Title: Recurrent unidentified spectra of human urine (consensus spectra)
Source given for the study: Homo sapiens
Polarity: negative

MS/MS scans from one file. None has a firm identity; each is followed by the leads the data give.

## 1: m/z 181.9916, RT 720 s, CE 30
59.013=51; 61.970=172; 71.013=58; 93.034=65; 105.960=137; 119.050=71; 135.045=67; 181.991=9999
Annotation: Likely Saccharin, O=C1NS(=O)(=O)c2ccccc21 (C7H5NO3S, [M-H]-).

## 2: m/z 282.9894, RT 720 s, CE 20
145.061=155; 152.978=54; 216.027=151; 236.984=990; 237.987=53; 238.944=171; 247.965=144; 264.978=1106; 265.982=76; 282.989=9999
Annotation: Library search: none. No formula scored well. Precursor loses H2O to 264.978, CH2O2 to 236.984.

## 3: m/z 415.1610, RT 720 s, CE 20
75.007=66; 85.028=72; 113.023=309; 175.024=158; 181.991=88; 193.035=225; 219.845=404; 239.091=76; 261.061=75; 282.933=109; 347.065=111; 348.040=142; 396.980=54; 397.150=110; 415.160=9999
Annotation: Ion formula probably C19H27O10-. Confidence 0.77.
Fragment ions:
75.007: C2H3O3-
113.023: C5H5O3-
175.024: C6H7O6-
193.035: C6H9O7-
239.091: C12H15O5-
261.061: C10H13O8-
397.150: C19H25O9- (H2O lost)
415.160: C19H27O10- (precursor)

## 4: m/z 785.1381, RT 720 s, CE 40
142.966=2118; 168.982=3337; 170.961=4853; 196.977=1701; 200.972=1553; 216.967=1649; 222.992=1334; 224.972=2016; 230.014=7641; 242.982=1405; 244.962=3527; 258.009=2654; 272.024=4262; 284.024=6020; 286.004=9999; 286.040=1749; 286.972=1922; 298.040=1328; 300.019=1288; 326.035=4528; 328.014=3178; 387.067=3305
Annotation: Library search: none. No formula scored well.

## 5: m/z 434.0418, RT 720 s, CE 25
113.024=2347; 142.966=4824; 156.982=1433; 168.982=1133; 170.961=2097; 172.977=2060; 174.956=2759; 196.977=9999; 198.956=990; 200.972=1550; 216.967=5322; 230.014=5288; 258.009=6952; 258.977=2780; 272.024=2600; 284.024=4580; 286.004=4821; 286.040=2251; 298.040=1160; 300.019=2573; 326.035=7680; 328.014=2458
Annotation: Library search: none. Formula candidates: C17H18Cl2NO8- 0.26; C12H20NO12S2- 0.08. Precursor loses C6H8O6 to 258.009. Small ions: 113.024 C5H5O3-. Commonly read as 113.024 (hexuronic acid or hexose fragment), though other structures fit.

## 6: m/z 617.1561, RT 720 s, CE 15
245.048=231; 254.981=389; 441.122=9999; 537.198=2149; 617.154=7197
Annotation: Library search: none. No formula scored well. Precursor loses SO3 to 537.198, C6H8O6 to 441.122.

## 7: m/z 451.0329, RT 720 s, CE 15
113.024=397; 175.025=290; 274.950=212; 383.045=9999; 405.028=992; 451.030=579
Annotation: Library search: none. Formula candidates: C11H19N2O13S2- 0.23.

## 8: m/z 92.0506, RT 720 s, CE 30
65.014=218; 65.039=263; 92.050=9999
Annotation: Likely formula C6H7N ([M-H]-, ion C6H6N-). A better scan would help confirm this. Confidence 0.91.
Fragment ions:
65.039: C5H5- (HCN lost)
92.050: C6H6N- (precursor)

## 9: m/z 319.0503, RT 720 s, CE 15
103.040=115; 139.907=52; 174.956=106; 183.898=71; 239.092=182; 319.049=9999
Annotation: Likely formula C12H16O8S ([M-H]-, ion C12H15O8S-). A better scan would help confirm this. Confidence 0.85.
Fragment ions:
103.040: C4H7O3-
174.956: CH3O8S-
239.092: C12H15O5- (SO3 lost)
319.049: C12H15O8S- (precursor)

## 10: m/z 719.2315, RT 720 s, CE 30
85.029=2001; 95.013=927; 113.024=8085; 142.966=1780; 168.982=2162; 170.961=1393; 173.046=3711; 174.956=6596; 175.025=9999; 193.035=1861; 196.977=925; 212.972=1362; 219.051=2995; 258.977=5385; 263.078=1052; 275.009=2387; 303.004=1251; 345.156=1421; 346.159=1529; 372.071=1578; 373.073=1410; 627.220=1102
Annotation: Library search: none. No formula scored well. Small ions: 113.024 C5H5O3-, 95.013 C5H3O2-, 85.029 C4H5O2-. Commonly read as 113.024 (hexuronic acid or hexose fragment), though other structures fit.

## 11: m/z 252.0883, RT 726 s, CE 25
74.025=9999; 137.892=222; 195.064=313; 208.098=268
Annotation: Ion formula probably C12H14NO5-. Likely class: Carboxylic acids and derivatives. Confidence 0.80.
Fragment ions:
74.025: C2H4NO2-

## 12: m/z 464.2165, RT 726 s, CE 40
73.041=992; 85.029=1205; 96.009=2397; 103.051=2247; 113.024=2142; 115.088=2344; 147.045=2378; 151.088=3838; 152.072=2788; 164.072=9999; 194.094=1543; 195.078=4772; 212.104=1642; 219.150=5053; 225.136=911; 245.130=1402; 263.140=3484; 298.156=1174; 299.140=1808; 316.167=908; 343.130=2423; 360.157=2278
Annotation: Ion formula probably C21H30N5O7-. Confidence 0.57.
Chance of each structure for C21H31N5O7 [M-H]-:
CC(C)C(NC(=O)C(CC(N)=O)NC(=O)C(N)CO)C(=O)NC(Cc1ccccc1)C(=O)O (in silico) (10%)
none of these (90%)
Fragment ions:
73.041: C2H5N2O-
85.029: C4H5O2-
96.009: C4H2NO2-
103.051: C3H7N2O2-
113.024: C5H5O3-
115.088: C5H11N2O-
147.045: C9H7O2-
151.088: C8H11N2O-
152.072: C8H10NO2-
164.072: C9H10NO2-
194.094: C9H12N3O2-
195.078: C9H11N2O3-
212.104: C9H14N3O3-
219.150: C13H19N2O-
245.130: C14H17N2O2-
263.140: C14H19N2O3-
298.156: C17H20N3O2-
299.140: C17H19N2O3-
316.167: C17H22N3O3-
343.130: C18H19N2O5-
360.157: C18H22N3O5-

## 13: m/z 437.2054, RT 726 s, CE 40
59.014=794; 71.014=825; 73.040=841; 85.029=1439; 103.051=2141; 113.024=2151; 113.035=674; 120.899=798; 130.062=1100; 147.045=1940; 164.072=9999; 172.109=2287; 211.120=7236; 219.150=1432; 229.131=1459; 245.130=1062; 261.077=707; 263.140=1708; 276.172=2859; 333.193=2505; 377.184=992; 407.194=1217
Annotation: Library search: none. Formula candidates: C20H29N4O7- 0.12. Precursor loses CH2O to 407.194. Small ions: 113.024 C5H5O3-, 85.029 C4H5O2-, 73.040 C2H5N2O-, 71.014 C3H3O2-, 59.014 C2H3O2-. Commonly read as 113.024 (hexuronic acid or hexose fragment), though other structures fit.

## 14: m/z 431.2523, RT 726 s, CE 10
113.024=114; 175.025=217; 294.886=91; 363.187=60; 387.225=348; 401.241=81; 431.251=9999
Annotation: Likely formula C19H36N4O7 ([M-H]-, ion C19H35N4O7-). A better scan would help confirm this. Confidence 0.92.
Fragment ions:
113.024: C5H5O3-
363.187: C14H27N4O7- (C5H8 lost)
387.225: C17H31N4O6- (C2H4O lost)
401.241: C18H33N4O6- (CH2O lost)
431.251: C19H35N4O7- (precursor)

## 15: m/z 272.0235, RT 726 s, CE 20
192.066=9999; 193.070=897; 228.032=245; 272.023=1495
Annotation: Ion formula probably C10H10NO6S-. Confidence 0.73.
Fragment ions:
192.066: C10H10NO3- (SO3 lost)
272.023: C10H10NO6S- (precursor)

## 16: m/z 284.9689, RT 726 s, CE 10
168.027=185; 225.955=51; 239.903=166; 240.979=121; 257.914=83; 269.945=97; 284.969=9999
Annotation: The ion is C8H6NaO8S-. Another ion of the same compound would help confirm this.

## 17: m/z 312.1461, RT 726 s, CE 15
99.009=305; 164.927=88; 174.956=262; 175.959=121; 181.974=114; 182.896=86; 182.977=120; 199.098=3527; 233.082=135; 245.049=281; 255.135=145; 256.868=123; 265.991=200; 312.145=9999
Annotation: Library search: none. Formula candidates: C15H22NO6- 0.19. Small ions: 99.009 C4H3O3-.

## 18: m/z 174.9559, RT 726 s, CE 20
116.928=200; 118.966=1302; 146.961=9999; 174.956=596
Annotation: Probably not a sample metabolite as such: calcium adduct ion, CaC3H3O6-. Confidence 0.89.

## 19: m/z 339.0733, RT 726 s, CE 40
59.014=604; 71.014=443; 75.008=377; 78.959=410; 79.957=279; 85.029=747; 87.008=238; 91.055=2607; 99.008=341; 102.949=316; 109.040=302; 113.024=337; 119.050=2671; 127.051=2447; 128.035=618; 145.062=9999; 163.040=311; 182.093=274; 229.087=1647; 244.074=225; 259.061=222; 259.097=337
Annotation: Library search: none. Formula candidates: C16H11N4O5- 0.09. Small ions: 128.035 C5H6NO3-, 91.055 C7H7-, 85.029 C4H5O2-, 59.014 C2H3O2-.

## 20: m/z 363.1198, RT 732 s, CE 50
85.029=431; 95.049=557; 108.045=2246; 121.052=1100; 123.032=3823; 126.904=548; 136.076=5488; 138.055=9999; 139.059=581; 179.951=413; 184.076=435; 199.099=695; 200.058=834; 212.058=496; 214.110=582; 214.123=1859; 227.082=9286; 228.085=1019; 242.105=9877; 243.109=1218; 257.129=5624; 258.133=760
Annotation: Ion formula probably C17H19N2O7-. Confidence 0.57.
Fragment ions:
85.029: C4H5O2-
95.049: C6H7O-
108.045: C6H6NO-
121.052: C7H7NO-•
123.032: C6H5NO2-•
136.076: C8H10NO-
138.055: C7H8NO2-
184.076: C12H10NO-
214.123: C14H16NO-
227.082: C13H11N2O2-
242.105: C14H14N2O2-•
257.129: C15H17N2O2-

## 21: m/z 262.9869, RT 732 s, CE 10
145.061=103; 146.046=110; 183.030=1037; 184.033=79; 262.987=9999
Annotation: Likely formula C8H8O8S ([M-H]-, ion C8H7O8S-). Confidence 0.84.
Chance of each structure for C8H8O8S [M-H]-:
Methylgallic O-sulfate, COc1c(O)cc(C(=O)O)cc1OS(=O)(=O)O (18%)
3-hydroxy-5-methoxy-4-(sulfooxy)benzoic acid, COc1cc(C(=O)O)cc(O)c1OS(=O)(=O)O (11%)
none of these (71%)
Fragment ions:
183.030: C8H7O5- (SO3 lost)
262.987: C8H7O8S- (precursor)

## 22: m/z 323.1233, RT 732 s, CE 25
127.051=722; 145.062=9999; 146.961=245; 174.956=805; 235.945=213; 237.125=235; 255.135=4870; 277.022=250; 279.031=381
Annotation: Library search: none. Formula candidates: C15H19N2O6- 0.11.
